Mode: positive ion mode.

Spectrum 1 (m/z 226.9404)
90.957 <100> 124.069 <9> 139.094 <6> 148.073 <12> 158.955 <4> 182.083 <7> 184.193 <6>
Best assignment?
Reads as inorganic or metal-containing ion. (p = 0.80). tR 415 s.

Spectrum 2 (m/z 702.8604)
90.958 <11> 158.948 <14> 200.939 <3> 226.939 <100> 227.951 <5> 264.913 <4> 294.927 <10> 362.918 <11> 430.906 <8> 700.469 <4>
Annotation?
Reads as salt cluster ion (C10O10F15Na6+). A better scan would help confirm this. (p = 0.83). tR 418 s.

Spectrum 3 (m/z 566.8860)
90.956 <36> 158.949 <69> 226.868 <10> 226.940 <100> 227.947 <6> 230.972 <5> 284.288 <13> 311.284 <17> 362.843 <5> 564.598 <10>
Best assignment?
Reads as inorganic or metal-containing ion. (p = 0.80). tR 418 s.

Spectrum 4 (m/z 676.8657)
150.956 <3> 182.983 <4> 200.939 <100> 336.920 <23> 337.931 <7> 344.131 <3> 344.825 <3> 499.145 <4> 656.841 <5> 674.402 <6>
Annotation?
Reads as inorganic or metal-containing ion. (p = 0.65). tR 419 s.

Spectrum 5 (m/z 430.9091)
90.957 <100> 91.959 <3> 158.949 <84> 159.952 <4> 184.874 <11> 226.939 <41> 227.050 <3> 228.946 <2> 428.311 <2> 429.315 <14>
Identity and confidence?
Reads as inorganic or metal-containing ion. (p = 0.80). tR 419 s.

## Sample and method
MS platform: maXis
Sample metadata: medium: reinforced clostridial medium with bile salts; method: polar C18 reverse phase, positive ESI, maXis Q-ToF; time: 72 h anaerobic incubation; extract: methanol; run type: medium control; strain: Propionibacterium acnes HL025PA2
Data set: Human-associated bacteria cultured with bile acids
